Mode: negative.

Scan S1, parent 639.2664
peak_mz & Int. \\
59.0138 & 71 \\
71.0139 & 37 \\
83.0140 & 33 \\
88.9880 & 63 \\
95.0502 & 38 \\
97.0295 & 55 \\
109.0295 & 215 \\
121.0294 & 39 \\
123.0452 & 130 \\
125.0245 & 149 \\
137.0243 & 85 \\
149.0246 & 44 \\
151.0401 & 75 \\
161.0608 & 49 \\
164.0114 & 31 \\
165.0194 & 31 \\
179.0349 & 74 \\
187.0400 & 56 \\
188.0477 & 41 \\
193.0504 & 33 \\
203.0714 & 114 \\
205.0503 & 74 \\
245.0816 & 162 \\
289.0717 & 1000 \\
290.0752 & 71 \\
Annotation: Small ions: 125.0245 C6H5O3-, 123.0452 C7H7O2-, 109.0295 C6H5O2-. No formula scored well. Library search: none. Energy setting: 27.5.

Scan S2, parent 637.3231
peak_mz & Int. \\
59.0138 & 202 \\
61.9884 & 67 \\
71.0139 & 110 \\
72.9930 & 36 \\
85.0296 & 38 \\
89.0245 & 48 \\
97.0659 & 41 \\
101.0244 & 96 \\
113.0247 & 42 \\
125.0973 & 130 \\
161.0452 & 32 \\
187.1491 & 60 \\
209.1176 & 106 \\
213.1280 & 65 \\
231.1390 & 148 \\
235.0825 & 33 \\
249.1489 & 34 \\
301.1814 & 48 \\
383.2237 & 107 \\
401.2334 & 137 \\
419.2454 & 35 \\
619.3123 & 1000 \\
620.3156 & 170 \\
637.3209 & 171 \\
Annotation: Neutral losses: H2O to 619.3123. Main product ions: 619.3123 C33H47O11-, 59.0138 C2H3O2-. Best ion formula, uncertain: C33H49O12-. Energy setting: 27.5.

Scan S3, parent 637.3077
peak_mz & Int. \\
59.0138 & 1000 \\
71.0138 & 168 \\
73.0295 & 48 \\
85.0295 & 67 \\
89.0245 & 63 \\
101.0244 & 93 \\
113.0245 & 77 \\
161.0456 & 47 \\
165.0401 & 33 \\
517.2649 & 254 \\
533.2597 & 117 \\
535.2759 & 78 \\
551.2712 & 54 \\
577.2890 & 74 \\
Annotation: Peaks explained: 535.2759 C25H43O12-, 101.0244 C4H5O3-, 71.0138 C3H3O2-, 59.0138 C2H3O2-. Best ion formula, uncertain: C29H49O15-. Energy setting: 27.5.

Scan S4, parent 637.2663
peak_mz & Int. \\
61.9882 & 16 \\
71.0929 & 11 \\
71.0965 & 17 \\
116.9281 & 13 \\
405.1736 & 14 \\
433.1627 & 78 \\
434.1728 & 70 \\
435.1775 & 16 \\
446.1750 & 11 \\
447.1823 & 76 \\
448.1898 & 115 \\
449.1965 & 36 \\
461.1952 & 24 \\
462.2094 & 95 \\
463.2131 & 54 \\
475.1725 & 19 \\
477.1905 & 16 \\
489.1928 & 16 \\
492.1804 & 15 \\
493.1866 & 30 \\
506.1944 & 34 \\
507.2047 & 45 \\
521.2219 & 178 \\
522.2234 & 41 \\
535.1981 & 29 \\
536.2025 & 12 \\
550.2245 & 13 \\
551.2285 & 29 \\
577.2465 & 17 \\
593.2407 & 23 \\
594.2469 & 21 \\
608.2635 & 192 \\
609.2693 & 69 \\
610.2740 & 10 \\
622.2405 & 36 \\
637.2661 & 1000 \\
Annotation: Assigned ions: 521.2219 C31H29N4O4-, 463.2131 C28H31O6-, 462.2094 C31H28NO3-, 448.1898 C25H26N3O5-, 434.1728 C24H24N3O5-, 433.1627 C33H21O-. Best ion formula, uncertain: C36H37N4O7-. Energy setting: 27.5.

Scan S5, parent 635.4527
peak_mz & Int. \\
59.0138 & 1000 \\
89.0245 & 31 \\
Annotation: Small ions: 59.0138 C2H3O2-. Candidate ion formulas, none certain: C37H63O8-, score 0.90. If right, neutral C37H64O8, [M-H]-. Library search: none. Energy setting: 27.5.

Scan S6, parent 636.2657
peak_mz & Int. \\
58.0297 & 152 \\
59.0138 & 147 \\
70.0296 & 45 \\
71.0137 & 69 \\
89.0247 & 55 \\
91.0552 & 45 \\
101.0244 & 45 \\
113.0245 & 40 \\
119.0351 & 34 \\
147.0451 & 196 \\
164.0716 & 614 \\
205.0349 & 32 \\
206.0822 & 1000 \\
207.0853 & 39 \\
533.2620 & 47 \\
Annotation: Small ions: 71.0137 C3H3O2-, 59.0138 C2H3O2-, 58.0297 C2H4NO-. Candidate ion formulas, none certain: C31H42NO13-, score 0.68. If right, neutral C31H43NO13, [M-H]-. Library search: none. Energy setting: 27.5.

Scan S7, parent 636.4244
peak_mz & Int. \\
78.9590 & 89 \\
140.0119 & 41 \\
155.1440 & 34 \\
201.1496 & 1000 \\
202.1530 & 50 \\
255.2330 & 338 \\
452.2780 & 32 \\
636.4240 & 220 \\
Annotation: Ion C32H63NO9P-, likely [M-H]- of C32H64NO9P; structure open. Energy setting: 27.5.
Candidates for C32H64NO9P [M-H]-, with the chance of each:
- CCCCCCCCCCCCCC(=O)OCC(COP(=O)(O)OCCN)OC(=O)CCCCCCCCCCCOC 15%
- other 85%

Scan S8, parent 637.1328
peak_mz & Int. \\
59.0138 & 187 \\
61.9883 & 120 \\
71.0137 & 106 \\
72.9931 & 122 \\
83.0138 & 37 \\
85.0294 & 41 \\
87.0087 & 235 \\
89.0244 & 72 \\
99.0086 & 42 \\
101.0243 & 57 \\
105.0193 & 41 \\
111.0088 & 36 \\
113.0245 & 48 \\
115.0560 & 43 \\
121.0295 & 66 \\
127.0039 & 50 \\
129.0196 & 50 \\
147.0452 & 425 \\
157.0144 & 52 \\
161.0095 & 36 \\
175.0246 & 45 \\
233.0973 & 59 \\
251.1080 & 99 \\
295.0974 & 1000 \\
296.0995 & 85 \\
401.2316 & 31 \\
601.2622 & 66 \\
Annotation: Small ions: 87.0087 C3H3O3-, 72.9931 C2HO3-, 59.0138 C2H3O2-. No formula scored well. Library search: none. Energy setting: 27.5.

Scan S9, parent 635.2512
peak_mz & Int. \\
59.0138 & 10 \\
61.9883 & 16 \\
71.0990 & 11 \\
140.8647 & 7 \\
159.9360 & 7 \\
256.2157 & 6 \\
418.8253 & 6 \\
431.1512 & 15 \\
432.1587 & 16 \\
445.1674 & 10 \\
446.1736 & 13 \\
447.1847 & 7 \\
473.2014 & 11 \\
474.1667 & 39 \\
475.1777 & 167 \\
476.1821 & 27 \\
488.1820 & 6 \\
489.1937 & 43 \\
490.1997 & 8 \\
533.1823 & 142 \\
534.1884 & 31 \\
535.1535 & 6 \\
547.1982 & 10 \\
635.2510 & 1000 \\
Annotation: Neutral losses: C6H10O4 to 489.1937. Fragment formulas: 474.1667 C26H24N3O6-, 432.1587 C24H22N3O5-. Best ion formula, uncertain: C36H35N4O7-. Energy setting: 27.5.

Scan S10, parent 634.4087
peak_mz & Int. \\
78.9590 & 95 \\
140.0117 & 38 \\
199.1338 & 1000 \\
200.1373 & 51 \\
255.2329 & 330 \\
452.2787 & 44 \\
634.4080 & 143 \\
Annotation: A weak lead: PE 27:1;O, C32H62NO9P, [M-H]-. Energy setting: 27.5.

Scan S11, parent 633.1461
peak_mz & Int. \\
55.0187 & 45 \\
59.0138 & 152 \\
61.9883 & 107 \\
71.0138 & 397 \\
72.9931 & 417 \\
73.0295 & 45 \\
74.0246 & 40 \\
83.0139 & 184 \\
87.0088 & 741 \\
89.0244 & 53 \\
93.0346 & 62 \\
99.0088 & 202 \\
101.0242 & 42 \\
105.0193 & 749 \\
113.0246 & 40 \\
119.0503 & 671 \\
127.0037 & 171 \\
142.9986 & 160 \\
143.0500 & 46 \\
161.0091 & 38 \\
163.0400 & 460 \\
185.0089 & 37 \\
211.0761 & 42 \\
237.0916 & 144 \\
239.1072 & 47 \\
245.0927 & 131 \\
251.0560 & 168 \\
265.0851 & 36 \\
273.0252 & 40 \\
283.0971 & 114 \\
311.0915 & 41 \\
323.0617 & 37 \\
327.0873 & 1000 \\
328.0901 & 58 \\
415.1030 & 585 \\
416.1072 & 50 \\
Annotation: Fragments: 327.0873 C18H15O6-, 105.0193 C3H5O4-, 87.0088 C3H3O3-. Best ion formula, uncertain: C29H29O16-. Energy setting: 27.5.

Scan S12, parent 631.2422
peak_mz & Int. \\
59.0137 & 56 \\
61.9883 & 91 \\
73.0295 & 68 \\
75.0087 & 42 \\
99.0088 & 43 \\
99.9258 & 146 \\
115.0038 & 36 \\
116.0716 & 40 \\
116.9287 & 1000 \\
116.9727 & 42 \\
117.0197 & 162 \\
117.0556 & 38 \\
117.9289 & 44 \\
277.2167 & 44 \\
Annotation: Small ions: 117.0197 C4H5O4-, 73.0295 C3H5O2-, 59.0137 C2H3O2-. No formula scored well. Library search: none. Energy setting: 27.5.

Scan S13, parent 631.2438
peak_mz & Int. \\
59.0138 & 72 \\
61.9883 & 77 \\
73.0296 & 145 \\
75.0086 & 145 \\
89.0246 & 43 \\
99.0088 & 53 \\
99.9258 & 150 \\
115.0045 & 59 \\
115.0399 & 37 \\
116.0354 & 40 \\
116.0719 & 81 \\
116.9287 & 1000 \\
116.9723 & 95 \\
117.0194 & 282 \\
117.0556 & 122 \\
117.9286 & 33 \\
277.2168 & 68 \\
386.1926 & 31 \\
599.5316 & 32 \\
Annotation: Small ions: 117.0556 C5H9O3-, 75.0086 C2H3O3-, 73.0296 C3H5O2-. No formula scored well. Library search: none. Energy setting: 27.5.

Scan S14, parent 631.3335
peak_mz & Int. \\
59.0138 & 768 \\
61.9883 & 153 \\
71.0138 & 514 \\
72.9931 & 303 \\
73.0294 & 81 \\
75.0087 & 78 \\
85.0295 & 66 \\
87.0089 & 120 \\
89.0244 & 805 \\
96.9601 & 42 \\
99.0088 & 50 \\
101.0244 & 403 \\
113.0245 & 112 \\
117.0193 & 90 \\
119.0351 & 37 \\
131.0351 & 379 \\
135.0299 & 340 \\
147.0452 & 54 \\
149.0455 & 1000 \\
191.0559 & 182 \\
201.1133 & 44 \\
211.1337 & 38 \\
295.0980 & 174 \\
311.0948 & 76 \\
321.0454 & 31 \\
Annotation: Fragment formulas: 149.0455 C5H9O5-, 89.0244 C3H5O3-, 71.0138 C3H3O2-, 59.0138 C2H3O2-. Best ion formula, uncertain: C31H51O13-. Energy setting: 27.5.

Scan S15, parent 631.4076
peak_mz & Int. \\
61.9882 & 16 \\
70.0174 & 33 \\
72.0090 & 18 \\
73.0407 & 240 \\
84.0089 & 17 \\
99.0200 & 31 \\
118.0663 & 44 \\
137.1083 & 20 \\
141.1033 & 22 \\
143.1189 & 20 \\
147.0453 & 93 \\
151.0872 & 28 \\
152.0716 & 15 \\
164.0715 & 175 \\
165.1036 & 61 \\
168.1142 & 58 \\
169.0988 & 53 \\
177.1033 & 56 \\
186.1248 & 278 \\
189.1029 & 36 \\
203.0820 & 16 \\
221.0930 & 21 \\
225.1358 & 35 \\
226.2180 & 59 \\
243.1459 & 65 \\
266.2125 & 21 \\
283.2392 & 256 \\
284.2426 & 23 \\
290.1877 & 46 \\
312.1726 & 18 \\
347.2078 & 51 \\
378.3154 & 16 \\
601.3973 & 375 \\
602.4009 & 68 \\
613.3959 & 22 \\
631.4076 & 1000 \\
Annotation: Neutral losses: CH2O to 601.3973. Main product ions: 601.3973 C33H53N4O6-, 283.2392 C16H31N2O2-, 186.1248 C8H16N3O2-, 164.0715 C9H10NO2-, 147.0453 C9H7O2-, 73.0407 C2H5N2O-. Best ion formula, uncertain: C34H55N4O7-. Energy setting: 27.5.

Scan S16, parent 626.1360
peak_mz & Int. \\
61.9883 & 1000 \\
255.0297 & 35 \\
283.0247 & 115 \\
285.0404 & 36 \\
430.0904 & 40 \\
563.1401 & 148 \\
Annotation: No formula scored well. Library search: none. Energy setting: 27.5.

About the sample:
Study organism: Euonymus alatus
Acquired on: Q Exactive
Project: Reference metabolome of Euonymus alatus, several tissues, redundant spectra removed
